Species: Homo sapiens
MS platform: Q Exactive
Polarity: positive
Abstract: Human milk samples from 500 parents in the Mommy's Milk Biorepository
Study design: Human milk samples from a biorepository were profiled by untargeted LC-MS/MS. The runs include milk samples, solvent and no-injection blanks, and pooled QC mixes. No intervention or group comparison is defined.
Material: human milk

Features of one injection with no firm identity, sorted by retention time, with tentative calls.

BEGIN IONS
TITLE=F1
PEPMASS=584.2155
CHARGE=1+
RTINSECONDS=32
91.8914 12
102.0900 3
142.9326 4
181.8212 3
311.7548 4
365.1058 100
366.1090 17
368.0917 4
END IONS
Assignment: Best ion formula, uncertain: C21H39NNaO16+. Another ion of the same compound would help confirm this. (p = 0.72).
Peak assignments: 365.1058 C12H22NaO11+

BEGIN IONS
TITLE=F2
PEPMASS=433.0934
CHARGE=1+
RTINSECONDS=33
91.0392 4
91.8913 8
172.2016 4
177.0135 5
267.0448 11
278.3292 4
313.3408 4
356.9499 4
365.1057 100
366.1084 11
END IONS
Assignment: Formula candidates: C19H22NaO8S+ 0.17.

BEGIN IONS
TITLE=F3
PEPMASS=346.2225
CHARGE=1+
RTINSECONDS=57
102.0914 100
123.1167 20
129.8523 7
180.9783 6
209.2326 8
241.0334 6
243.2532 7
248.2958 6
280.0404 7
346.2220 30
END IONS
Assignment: Best ion formula, uncertain: C17H32NO6+. (p = 0.61).
Peak assignments: 102.0914 C5H12NO+ | 123.1167 C9H15+ | 346.2220 C17H32NO6+ precursor

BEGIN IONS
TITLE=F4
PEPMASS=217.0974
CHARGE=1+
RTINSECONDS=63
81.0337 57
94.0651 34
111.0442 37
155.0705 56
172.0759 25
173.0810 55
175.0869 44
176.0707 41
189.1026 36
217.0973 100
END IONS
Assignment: Precursor loses CO to 189.1026, C2H2O to 175.0869, CH3NO to 172.0759. By mass alone: 111.0442 C6H7O2+, 94.0651 C6H8N+, 81.0337 C5H5O+.

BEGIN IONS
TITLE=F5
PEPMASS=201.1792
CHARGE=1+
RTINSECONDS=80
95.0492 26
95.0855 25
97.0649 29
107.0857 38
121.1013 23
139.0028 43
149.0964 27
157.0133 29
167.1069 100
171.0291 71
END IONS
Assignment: Best ion formula, uncertain: C10H22N3O+. What was isolated is the M+1 isotope of that ion.

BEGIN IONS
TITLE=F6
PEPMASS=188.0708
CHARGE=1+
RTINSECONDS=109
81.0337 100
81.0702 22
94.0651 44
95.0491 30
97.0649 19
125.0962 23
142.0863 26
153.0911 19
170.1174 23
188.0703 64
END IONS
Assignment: Ion formula C11H10NO2+; adduct and structure open.

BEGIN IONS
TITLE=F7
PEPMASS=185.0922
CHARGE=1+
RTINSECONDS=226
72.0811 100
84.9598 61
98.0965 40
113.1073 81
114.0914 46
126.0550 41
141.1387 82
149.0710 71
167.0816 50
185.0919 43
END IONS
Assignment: Ion C8H13N2O3+, likely [M+H]+ of C8H12N2O3; structure open. (p = 0.77).
Ranked candidates for C8H12N2O3 [M+H]+: 4-pyrazin-2-ylbutane-1,2,3-triol, OCC(O)C(O)Cc1cnccn1: 0.18 | 3-[3-(hydroxymethyl)pyrazin-2-yl]propane-1,2-diol, OCc1nccnc1CC(O)CO: 0.03 | [5,6-bis(hydroxymethyl)-3-methylpyrazin-2-yl]methanol, Cc1nc(CO)c(CO)nc1CO: 0.03 | none of these: 0.76
Peak assignments: 72.0811 C4H10N+ (C4H3NO3 lost) | 98.0965 C6H12N+ (C2HNO3 lost) | 113.1073 C6H13N2+ (C2O3 lost) | 114.0914 C6H12NO+ (C2HNO2 lost) | 126.0550 C6H8NO2+ (C2H5NO lost) | 149.0710 C8H9N2O+ (2 H2O lost) | 167.0816 C8H11N2O2+ (H2O lost) | 185.0919 C8H13N2O3+ precursor

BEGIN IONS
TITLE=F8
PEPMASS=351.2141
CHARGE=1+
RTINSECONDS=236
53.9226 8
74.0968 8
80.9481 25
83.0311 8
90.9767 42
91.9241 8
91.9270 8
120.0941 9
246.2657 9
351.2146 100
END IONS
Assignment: Ion formula C18H32NaO5+; adduct and structure open. Another ion of the same compound would help confirm this.
